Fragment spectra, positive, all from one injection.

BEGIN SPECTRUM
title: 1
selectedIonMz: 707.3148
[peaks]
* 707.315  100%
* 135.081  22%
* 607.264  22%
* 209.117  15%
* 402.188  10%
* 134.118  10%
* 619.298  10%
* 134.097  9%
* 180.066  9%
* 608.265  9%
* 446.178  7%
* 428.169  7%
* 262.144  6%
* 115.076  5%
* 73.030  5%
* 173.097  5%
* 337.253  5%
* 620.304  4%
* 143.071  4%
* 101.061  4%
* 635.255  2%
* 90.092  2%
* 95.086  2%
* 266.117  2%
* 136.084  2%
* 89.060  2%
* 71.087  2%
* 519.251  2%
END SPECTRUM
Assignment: By mass alone: 134.118 C6H16NO2+, 134.097 C9H12N+, 115.076 C6H11O2+, 101.061 C5H9O2+, 95.086 C7H11+, 90.092 C4H12NO+, 89.060 C4H9O2+, 73.030 C3H5O2+, 71.087 C5H11+. Formula: undetermined. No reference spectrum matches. RT 762 s.

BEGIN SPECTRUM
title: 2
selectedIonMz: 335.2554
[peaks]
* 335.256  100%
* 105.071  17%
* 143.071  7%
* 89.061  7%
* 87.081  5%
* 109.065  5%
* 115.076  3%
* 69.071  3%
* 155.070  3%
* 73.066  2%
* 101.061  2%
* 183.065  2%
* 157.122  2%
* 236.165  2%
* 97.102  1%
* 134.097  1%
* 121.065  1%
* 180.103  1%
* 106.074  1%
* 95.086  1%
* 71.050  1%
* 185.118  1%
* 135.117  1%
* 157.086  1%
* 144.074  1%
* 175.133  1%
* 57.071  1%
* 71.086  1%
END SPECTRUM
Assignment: By mass alone: 134.097 C9H12N+, 105.071 C8H9+, 101.061 C5H9O2+, 97.102 C7H13+, 95.086 C7H11+, 89.061 C4H9O2+, 87.081 C5H11O+, 73.066 C4H9O+, 71.050 C4H7O+, 69.071 C5H9+. Tentative formulas, best first: C19H36NaO3+, score 0.09. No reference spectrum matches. RT 761 s.

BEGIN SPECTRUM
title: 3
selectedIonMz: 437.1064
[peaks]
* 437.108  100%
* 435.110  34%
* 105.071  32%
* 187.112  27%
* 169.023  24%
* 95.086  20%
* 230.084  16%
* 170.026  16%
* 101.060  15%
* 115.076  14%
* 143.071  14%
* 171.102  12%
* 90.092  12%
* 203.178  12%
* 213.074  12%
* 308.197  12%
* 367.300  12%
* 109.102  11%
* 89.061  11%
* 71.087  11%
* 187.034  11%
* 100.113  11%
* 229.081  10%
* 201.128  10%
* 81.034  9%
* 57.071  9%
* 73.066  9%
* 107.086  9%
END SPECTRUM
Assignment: By mass alone: 109.102 C8H13+, 107.086 C8H11+, 105.071 C8H9+, 101.060 C5H9O2+, 100.113 C6H14N+, 95.086 C7H11+, 90.092 C4H12NO+, 89.061 C4H9O2+, 81.034 C5H5O+, 73.066 C4H9O+, 71.087 C5H11+, 57.071 C4H9+. Formula: undetermined. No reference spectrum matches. RT 761 s.

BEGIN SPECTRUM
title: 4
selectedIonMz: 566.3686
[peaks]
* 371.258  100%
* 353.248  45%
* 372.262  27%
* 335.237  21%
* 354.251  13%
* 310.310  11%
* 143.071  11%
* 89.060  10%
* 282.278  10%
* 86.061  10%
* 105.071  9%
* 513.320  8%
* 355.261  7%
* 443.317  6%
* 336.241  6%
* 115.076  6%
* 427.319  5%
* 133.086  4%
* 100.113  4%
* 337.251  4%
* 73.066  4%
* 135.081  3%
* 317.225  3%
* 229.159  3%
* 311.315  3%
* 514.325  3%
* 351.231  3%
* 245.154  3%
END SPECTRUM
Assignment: Likely formula C31H48O8 ([M+NH4]+, ion C31H52NO8+). Confidence 0.79. RT 762 s.
Possible structures for C31H48O8 [M+NH4]+ (probability): CC(CCC(=O)O)C1CCC2C3C(=O)CC4CC(OC(=O)CCCCCC(=O)O)CCC4(C)C3CC(O)C12C (in silico), p=0.16 | CC(=O)OC1CC2CC(=O)CC(O)C2(C)C2CC(OC(C)=O)C3(C)C(C(C)CCC(=O)OC(C)C)CCC3C12, p=0.04 | none of these, p=0.80
Fragment ions: m/z 105.071 C8H9+ | m/z 115.076 C6H11O2+ | m/z 310.310 C20H40NO+ | m/z 371.258 C24H35O3+ | m/z 443.317 C28H43O4+ | m/z 513.320 C31H45O6+ (loss of 2 H2O + NH3)

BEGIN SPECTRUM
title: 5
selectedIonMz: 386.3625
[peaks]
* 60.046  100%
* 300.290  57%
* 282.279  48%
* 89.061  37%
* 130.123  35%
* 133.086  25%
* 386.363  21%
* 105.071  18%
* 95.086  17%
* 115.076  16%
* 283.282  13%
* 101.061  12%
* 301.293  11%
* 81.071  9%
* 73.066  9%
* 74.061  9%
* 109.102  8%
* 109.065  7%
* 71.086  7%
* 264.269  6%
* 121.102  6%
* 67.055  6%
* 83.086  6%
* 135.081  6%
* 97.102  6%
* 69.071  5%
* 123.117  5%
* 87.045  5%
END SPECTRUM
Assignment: Likely the lipid Cer 23:0;O2 (C23H47NO3, [M+H]+). Confidence 0.77. RT 762 s.
Fragment ions: m/z 60.046 C2H6NO+ | m/z 67.055 C5H7+ | m/z 69.071 C5H9+ | m/z 71.086 C5H11+ | m/z 73.066 C4H9O+ | m/z 74.061 C3H8NO+ | m/z 81.071 C6H9+ | m/z 83.086 C6H11+ | m/z 87.045 C4H7O2+ | m/z 95.086 C7H11+ | m/z 97.102 C7H13+ | m/z 101.061 C5H9O2+ | m/z 105.071 C8H9+ | m/z 109.065 C7H9O+ | m/z 109.102 C8H13+ | m/z 115.076 C6H11O2+ | m/z 121.102 C9H13+ | m/z 123.117 C9H15+ | m/z 130.123 C7H16NO+ | m/z 135.081 C9H11O+ | m/z 282.279 C18H36NO+ | m/z 300.290 C18H38NO2+ (loss of C5H10O) | m/z 386.363 C23H48NO3+ (precursor)

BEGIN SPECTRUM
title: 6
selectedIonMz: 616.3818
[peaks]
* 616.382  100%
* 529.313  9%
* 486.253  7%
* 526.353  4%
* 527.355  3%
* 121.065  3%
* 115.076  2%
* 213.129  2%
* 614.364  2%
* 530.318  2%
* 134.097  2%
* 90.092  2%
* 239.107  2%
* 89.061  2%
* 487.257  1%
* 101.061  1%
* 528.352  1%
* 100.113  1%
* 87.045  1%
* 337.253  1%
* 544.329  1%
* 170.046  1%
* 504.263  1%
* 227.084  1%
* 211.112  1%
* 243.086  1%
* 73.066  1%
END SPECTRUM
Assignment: By mass alone: 134.097 C9H12N+, 101.061 C5H9O2+, 100.113 C6H14N+, 90.092 C4H12NO+, 89.061 C4H9O2+, 87.045 C4H7O2+, 73.066 C4H9O+. Formula: undetermined. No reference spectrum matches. RT 761 s.

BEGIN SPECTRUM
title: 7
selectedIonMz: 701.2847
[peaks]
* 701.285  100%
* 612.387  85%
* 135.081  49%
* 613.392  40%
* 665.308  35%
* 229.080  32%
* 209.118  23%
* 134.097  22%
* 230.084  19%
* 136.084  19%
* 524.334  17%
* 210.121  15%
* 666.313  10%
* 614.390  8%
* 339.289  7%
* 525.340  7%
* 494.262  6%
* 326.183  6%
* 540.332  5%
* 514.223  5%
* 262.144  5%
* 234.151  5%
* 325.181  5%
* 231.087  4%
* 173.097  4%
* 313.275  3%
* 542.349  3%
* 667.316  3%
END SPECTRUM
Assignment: The ion is C39H47ClNaO8+. Another ion of the same compound would help confirm this. RT 763 s.

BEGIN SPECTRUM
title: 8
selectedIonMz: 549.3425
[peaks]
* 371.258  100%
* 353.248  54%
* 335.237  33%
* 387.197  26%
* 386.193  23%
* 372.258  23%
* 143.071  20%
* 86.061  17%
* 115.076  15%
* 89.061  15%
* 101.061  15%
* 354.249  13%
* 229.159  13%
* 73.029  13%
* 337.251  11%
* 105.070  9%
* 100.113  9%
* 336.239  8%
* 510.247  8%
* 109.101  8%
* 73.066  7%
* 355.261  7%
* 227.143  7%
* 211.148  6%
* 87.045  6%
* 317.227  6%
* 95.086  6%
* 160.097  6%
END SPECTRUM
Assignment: Likely formula C31H48O8 ([M+H]+, ion C31H49O8+). Confidence 0.83. RT 760 s.
Fragment ions: m/z 73.029 C3H5O2+ | m/z 73.066 C4H9O+ | m/z 87.045 C4H7O2+ | m/z 95.086 C7H11+ | m/z 101.061 C5H9O2+ | m/z 105.070 C8H9+ | m/z 109.101 C8H13+ | m/z 115.076 C6H11O2+ | m/z 211.148 C16H19+ | m/z 227.143 C16H19O+ | m/z 229.159 C16H21O+ | m/z 353.248 C24H33O2+ | m/z 371.258 C24H35O3+ | m/z 386.193 C19H30O8+•

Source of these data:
Sample origin: Fusarium fujikuroi
MS platform: Q Exactive
Medium: high-nitrogen ICI medium (60 mM NH4NO3)
Material: culture extract
Treatment: conditioned medium of R. solanacearum ΔrmyA mutant (no ralsolamycin)
Data set: Fusarium
Keywords: Co-Culture 10% ICI 100% ICI
